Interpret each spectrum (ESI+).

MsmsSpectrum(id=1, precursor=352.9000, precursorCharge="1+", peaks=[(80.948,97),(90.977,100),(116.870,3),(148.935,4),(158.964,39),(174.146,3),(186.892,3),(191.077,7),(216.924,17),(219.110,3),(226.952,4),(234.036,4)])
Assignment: Likely inorganic or metal-containing ion. RT 18 s.

MsmsSpectrum(id=2, precursor=189.1236, precursorCharge="1+", peaks=[(72.022,2),(86.097,100,"C5H12N+"),(87.100,2),(120.052,3),(149.023,4),(160.076,11)])
Assignment: Ion C8H17N2O3+, likely [M+H]+ of C8H16N2O3; structure open. RT 155 s.

MsmsSpectrum(id=3, precursor=311.0916, precursorCharge="1+", peaks=[(103.889,7),(211.076,8,"C14H11O2+"),(237.300,7),(247.076,100,"C17H11O2+ (loss of CH2O2 + H2O)"),(248.079,10),(265.084,22),(311.091,97,"precursor")])
Assignment: Ion C18H15O5+, likely [M+H]+ of C18H14O5; structure open. A better scan would help confirm this. RT 193 s.

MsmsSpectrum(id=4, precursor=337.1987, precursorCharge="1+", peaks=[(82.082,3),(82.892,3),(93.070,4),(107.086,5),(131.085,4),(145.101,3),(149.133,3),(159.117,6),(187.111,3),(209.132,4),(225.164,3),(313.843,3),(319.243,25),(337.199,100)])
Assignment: Low-mass fragments fit 159.117 C12H15+, 149.133 C11H17+, 131.085 C10H11+, 107.086 C8H11+, 93.070 C7H9+. No confident formula. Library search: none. RT 226 s.

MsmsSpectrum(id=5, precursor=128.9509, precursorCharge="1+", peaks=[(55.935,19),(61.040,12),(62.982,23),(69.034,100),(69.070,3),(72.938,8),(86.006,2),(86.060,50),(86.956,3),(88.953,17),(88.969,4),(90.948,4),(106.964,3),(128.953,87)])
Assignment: Likely inorganic or metal-containing ion. A better scan would help confirm this. RT 236 s.

MsmsSpectrum(id=6, precursor=287.0913, precursorCharge="1+", peaks=[(58.945,3),(92.874,3),(97.980,3),(119.049,5,"C8H7O+"),(147.044,52,"C9H7O2+"),(167.034,81,"C8H7O4+"),(172.977,3),(178.959,3),(185.044,18,"C8H9O5+"),(193.056,4),(222.900,3),(240.910,4),(287.091,100,"precursor")])
Assignment: [M+H]+ of C16H14O5, probably Sakuranetin, COc1cc(O)c2c(c1)OC(c1ccc(O)cc1)CC2=O. Class: Flavonoids. RT 241 s.
Possible structures for C16H14O5 [M+H]+ (probability): Sakuranetin, COc1cc(O)c2c(c1)OC(c1ccc(O)cc1)CC2=O: 72%; something else: 28%

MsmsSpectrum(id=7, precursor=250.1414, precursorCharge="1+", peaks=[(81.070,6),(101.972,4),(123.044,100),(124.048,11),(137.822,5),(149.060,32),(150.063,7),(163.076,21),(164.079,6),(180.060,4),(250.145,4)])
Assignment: Low-mass fragments fit 81.070 C6H9+. Ranked ion formulas (unconfirmed): C12H21NNaO3+ 0.10. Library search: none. RT 265 s.

MsmsSpectrum(id=8, precursor=501.1544, precursorCharge="1+", peaks=[(74.026,7),(107.049,100,"C7H7O+"),(163.817,6),(191.034,8,"C10H7O4+"),(195.029,27,"C9H7O5+"),(212.035,7),(255.065,7,"C15H11O4+"),(273.194,8),(301.073,8),(313.070,27,"C17H13O6+"),(348.110,8),(380.168,8),(407.115,12),(493.016,7)])
Assignment: Ion formula probably C29H25O8+. RT 316 s.

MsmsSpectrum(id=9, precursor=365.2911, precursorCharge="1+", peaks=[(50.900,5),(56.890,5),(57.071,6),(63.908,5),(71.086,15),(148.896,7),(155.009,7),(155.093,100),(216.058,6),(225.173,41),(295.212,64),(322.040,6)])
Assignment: Low-mass fragments fit 155.093 C6H11N4O+, 71.086 C5H11+. Ranked ion formulas (unconfirmed): C20H37N4O2+ 0.44. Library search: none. RT 337 s.

MsmsSpectrum(id=10, precursor=149.0962, precursorCharge="1+", peaks=[(66.034,1),(79.055,3,"C6H7+ (loss of C4H6O)"),(91.054,3,"C7H7+ (loss of C3H6O)"),(93.070,16,"C7H9+ (loss of C3H4O)"),(96.130,1),(105.070,6,"C8H9+ (loss of C2H4O)"),(107.060,1),(107.086,2,"C8H11+ (loss of C2H2O)"),(109.076,3),(110.084,2),(119.085,2,"C9H11+ (loss of CH2O)"),(121.028,6),(121.101,19,"C9H13+ (loss of CO)"),(149.096,100,"precursor")])
Assignment: Ion C10H13O+, likely [M+H]+ of C10H12O; structure open. RT 440 s.
Possible structures for C10H12O [M+H]+ (probability): Mesitaldehyde, Cc1cc(C)c(C=O)c(C)c1: 11%; Cuminaldehyde, CC(C)c1ccc(C=O)cc1: 3%; 2,4,5-trimethylbenzaldehyde, Cc1cc(C)c(C=O)cc1C: 3%; something else: 83%

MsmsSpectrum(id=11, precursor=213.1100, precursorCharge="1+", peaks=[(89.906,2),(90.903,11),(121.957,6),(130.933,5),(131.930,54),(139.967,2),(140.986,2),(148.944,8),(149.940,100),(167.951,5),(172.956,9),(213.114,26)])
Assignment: Likely inorganic or metal-containing ion. RT 711 s.

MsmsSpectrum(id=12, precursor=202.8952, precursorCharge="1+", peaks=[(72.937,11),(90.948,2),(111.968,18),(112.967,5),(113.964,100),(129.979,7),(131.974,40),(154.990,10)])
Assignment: Likely inorganic or metal-containing ion. RT 720 s.

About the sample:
Sample origin: Rattus
Mass spectrometer: Q Exactive
Preparation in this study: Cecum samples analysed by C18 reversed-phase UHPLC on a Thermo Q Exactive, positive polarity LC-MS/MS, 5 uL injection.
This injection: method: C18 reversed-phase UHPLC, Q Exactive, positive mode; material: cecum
Project: SEED - Rat Cecum
